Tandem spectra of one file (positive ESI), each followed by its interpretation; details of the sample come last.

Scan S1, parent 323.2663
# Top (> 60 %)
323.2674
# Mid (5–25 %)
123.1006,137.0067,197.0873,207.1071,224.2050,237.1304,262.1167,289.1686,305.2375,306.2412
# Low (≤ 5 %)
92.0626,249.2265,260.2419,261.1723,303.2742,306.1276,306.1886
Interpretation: Ion formula probably C17H36N2NaO2+. This ion alone may not settle the call. RT 282 s.

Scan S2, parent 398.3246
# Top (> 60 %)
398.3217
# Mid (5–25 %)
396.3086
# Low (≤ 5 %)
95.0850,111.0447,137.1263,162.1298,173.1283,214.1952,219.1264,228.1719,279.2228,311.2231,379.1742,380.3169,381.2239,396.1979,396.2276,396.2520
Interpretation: Losses from the precursor: H2O to 380.3169. No confident formula. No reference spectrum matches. RT 282 s.

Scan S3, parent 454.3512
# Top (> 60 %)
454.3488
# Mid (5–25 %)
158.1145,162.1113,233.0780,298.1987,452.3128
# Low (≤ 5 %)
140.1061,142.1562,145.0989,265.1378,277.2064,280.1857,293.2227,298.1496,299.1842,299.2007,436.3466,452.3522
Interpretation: No confident formula. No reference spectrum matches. RT 280 s.

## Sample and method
Organism or sample type: Homo sapiens
Acquired on: maXis
Extract: 80% methanol
Method: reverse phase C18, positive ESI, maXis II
Treatment: decomposition of donor body outdoors
Clinical group: deceased
Material: skin swab
Dataset: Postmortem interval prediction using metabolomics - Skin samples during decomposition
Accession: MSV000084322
